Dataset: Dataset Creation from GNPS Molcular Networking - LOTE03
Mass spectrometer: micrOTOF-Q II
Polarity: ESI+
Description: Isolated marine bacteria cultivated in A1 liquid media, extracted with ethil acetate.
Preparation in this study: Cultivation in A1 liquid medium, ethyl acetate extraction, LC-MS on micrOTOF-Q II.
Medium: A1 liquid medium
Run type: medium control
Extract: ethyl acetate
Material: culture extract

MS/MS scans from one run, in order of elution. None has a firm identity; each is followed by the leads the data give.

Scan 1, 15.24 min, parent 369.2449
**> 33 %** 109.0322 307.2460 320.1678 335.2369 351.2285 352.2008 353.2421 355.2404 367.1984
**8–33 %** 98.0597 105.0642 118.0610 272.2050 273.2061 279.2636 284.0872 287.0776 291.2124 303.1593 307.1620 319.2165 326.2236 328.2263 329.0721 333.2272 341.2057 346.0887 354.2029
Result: The ion is C24H33O3+. This ion alone may not settle the call. Some main peaks are unassigned, so the spectrum may be mixed.

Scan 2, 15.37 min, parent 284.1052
**> 33 %** 140.0501 [C10H6N+] 284.1057 [C15H14N3O3+ precursor]
**8–33 %** 141.0521 167.0642
**≤ 8 %** 113.0370 115.0530 118.0605 [C3H8N3O2+] 166.0591 168.0707 238.0918 266.0998
Result: Best ion formula, uncertain: C15H14N3O3+.
Structure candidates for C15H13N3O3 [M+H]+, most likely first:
2-(9H-pyrido[3,4-b]indole-3-carbonylamino)propanoic acid, CC(NC(=O)c1cc2c(cn1)[nH]c1ccccc12)C(=O)O (43%)
CNC(=O)c1nc(C(=O)OC)cc2c1[nH]c1ccccc12 (5%)
something else (52%)

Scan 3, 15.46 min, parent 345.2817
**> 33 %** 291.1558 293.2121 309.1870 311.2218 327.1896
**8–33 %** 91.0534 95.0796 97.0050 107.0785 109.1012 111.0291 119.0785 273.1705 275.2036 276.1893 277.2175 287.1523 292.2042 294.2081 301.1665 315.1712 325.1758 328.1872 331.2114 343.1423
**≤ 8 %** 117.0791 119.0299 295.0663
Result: Best ion formula, uncertain: C23H37O2+. Some main peaks are unassigned, so the spectrum may be mixed.

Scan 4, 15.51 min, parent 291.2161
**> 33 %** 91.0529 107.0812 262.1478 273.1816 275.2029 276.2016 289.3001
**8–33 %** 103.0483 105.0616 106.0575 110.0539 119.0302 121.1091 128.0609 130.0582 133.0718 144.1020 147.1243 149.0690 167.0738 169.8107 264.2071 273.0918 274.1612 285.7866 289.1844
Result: Low-mass fragments fit 147.1243 C5H15N4O+.

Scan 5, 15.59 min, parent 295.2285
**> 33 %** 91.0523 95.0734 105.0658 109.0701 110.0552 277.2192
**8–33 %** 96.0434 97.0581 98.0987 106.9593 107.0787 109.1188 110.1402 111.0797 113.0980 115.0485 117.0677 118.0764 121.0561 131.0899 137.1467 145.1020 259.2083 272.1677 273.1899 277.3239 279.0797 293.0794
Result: The ion is C18H31O3+. Some main peaks are unassigned, so the spectrum may be mixed.

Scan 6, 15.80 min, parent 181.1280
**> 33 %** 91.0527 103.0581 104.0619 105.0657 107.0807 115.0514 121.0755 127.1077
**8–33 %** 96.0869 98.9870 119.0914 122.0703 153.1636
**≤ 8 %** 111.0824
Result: Low-mass fragments fit 107.0807 C3H11N2O2+, 105.0657 C3H9N2O2+.

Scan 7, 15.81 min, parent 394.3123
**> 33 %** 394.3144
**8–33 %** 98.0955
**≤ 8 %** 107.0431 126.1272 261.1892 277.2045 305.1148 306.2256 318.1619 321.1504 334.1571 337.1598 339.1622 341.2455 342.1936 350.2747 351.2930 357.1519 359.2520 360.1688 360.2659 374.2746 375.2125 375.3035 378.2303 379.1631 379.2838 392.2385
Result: Low-mass fragments fit 126.1272 C8H16N+, 98.0955 C6H12N+.

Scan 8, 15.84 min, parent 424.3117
**> 33 %** 353.2492 [C24H33O2+ loss of H9NO3] 371.2603 [C24H35O3+ loss of 2 H2O + NH3]
**8–33 %** 335.2427 354.2536 372.2631 389.2693 [C24H37O4+ loss of H2O + NH3]
**≤ 8 %** 398.2990
Result: [M+NH4]+ of C24H38O5; best candidate, uncertain: 7-Ketodeoxycholic acid, CC(CCC(=O)O)C1CCC2C3C(=O)CC4CC(O)CCC4(C)C3CC(O)C12C. Class: Steroids and steroid derivatives.
Structure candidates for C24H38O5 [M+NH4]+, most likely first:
7-Ketodeoxycholic acid, CC(CCC(=O)O)C1CCC2C3C(=O)CC4CC(O)CCC4(C)C3CC(O)C12C (55%)
CC(CCC(=O)O)C1CCC2C3C(O)CC4CC(O)CCC4(C)C3C(=O)CC12C (4%)
something else (41%)

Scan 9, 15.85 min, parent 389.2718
**> 33 %** 353.2491 [C24H33O2+ loss of 2 H2O] 371.2589 [C24H35O3+ loss of H2O]
**8–33 %** 335.2301 343.2018 354.2542 372.2575
**≤ 8 %** 105.0691 [C8H9+] 294.2219 345.1592
Result: Likely formula C24H36O4 ([M+H]+, ion C24H37O4+). Class: Steroids and steroid derivatives.

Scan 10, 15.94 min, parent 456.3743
**> 33 %** 385.3124 [C26H41O2+ loss of H9NO3] 403.3232 [C26H43O3+ loss of 2 H2O + NH3]
**8–33 %** 349.2956 [C19H41O5+] 367.3070 386.3151 404.3237
**≤ 8 %** 368.3054 387.3193
Result: Likely CC(CCC(O)CCO)C1CCC2C3C(O)CC4CC(O)CCC4(C)C3CC(O)C12C or a close isomer (C26H46O5, [M+NH4]+). Class: Steroids and steroid derivatives.
Structure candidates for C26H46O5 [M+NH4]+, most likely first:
CC(O)C(O)CCC(C)C1CCC2C3C(O)CC4CC(O)CCC4(C)C3CC(O)C12C (25%)
CC(CCC(O)CCO)C1CCC2C3C(O)CC4CC(O)CCC4(C)C3CC(O)C12C (22%)
CC(CC(O)CCCO)C1CCC2C3C(O)CC4CC(O)CCC4(C)C3CC(O)C12C (3%)
something else (50%)

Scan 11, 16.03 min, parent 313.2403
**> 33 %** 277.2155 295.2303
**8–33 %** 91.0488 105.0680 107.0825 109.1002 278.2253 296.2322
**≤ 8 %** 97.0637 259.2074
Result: Best ion formula, uncertain: C18H33O4+. This spectrum alone may not be enough to confirm it.

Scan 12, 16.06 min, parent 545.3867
**> 33 %** 383.3324 [C27H43O+] 545.3803 [C33H53O6+ precursor]
**8–33 %** 105.0686 365.3221 [C27H41+] 384.3379 385.3474 [C27H45O+] 543.2925
**≤ 8 %** 255.2094 [C19H27+] 256.2229 266.1962 267.2102 [C20H27+] 278.2011 281.2233 284.1378 288.0364 293.1766 [C17H25O4+] 335.1728 337.2567 [C17H37O6+] 371.2699 381.3027 [C23H41O4+] 399.2467 487.2136 490.3328 527.3308 542.3550
Result: Best ion formula, uncertain: C33H53O6+.

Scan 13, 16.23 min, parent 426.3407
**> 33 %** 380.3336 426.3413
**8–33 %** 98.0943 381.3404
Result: Ranked ion formulas (unconfirmed): C28H44NO2+ (57% of fragment height). The first would be C28H43NO2 as [M+H]+. Precursor loses CH2O2 to 380.3336.

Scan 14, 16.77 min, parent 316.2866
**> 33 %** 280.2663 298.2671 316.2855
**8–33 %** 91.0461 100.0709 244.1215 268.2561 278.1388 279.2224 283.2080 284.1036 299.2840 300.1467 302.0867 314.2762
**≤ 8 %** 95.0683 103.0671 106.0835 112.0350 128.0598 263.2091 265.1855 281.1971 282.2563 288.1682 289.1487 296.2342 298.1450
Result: Best ion formula, uncertain: C18H38NO3+.

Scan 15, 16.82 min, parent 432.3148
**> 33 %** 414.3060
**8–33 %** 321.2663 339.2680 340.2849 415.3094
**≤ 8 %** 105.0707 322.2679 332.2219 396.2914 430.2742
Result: The ion is C26H42NO4+.

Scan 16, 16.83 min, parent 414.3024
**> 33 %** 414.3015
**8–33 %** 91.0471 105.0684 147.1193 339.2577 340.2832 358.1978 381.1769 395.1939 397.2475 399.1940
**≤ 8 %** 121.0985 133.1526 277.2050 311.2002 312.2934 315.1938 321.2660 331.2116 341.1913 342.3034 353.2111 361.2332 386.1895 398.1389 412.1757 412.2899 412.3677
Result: Best ion formula, uncertain: C26H40NO3+. This ion alone may not settle the call.

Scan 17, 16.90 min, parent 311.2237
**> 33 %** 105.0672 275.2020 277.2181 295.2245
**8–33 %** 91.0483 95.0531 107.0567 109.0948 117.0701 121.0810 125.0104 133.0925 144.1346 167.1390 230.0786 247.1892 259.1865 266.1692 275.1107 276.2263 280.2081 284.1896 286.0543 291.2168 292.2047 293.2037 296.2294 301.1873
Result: Best ion formula, uncertain: C18H31O4+.

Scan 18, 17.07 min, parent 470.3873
**> 33 %** 381.3168 [C27H41O+ loss of H11NO4] 399.3289 [C27H43O2+ loss of H9NO3] 400.3306 417.3432
**8–33 %** 363.3075 382.3238 [C27H42O+•] 418.3403
**≤ 8 %** 105.0688 107.0893 109.0270 119.0846 [C9H11+] 130.0704 355.2706 383.3218 397.3174 415.2969 419.3555 468.2293
Result: Best ion formula, uncertain: C27H52NO5+. Class: Steroids and steroid derivatives.

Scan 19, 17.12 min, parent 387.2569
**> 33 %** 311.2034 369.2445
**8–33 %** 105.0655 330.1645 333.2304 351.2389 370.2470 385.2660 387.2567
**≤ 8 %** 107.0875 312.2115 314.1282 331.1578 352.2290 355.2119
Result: Precursor loses H2O to 369.2445. Low-mass fragments fit 105.0655 C3H9N2O2+.
